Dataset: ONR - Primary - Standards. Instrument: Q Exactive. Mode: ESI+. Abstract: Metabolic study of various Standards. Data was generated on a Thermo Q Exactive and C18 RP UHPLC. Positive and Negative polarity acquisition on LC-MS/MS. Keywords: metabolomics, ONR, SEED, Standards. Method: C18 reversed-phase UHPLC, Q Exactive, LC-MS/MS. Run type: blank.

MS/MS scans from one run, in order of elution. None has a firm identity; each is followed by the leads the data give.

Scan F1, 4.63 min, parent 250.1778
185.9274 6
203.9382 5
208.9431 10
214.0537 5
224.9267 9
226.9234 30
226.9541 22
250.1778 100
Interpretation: Reads as inorganic or metal-containing ion.

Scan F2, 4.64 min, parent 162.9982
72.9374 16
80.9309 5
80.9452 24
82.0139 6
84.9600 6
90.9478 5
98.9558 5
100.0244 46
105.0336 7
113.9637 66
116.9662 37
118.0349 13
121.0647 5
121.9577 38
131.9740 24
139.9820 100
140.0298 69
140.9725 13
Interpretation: Reads as inorganic or metal-containing ion.

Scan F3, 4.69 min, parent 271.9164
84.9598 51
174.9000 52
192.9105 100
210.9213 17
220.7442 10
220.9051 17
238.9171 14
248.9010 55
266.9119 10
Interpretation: Reads as inorganic or metal-containing ion.

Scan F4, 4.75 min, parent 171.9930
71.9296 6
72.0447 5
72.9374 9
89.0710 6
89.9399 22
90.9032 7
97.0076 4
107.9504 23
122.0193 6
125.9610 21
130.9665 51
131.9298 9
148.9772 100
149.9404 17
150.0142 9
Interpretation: Reads as inorganic or metal-containing ion.

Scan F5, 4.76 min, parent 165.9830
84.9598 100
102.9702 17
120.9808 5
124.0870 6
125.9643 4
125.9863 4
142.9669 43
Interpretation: Reads as inorganic or metal-containing ion.

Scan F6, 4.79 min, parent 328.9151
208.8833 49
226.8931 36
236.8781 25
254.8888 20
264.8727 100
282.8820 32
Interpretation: Reads as inorganic or metal-containing ion.

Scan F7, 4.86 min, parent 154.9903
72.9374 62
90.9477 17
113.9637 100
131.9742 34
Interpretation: Reads as inorganic or metal-containing ion.

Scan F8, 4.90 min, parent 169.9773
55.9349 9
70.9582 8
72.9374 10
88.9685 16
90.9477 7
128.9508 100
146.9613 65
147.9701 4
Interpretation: Reads as inorganic or metal-containing ion.

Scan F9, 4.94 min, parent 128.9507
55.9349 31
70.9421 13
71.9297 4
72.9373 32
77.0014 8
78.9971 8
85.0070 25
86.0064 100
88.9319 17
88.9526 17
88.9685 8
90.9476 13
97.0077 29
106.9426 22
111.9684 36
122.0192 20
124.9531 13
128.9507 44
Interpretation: Reads as inorganic or metal-containing ion.

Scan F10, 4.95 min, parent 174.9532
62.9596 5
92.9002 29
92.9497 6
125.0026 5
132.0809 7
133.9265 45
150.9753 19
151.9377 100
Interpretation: Reads as inorganic or metal-containing ion.

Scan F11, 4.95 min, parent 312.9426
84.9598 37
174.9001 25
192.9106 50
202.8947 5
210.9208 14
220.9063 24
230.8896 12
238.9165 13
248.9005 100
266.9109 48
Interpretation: Reads as inorganic or metal-containing ion.

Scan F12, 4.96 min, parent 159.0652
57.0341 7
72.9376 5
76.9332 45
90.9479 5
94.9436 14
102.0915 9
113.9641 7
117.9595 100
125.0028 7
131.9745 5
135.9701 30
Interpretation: Reads as inorganic or metal-containing ion. This scan alone may not settle the call.

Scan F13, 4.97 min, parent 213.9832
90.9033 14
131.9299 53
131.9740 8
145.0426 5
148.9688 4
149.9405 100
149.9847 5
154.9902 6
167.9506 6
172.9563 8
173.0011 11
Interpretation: Reads as inorganic or metal-containing ion.

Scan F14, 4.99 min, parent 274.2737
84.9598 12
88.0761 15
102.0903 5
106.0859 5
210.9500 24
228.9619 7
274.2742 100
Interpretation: Ion formula C16H36NO2+; adduct and structure open.

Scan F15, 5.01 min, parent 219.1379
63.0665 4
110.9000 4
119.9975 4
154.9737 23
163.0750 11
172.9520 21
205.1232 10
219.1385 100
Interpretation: Best ion formula, uncertain: C14H19O2+.
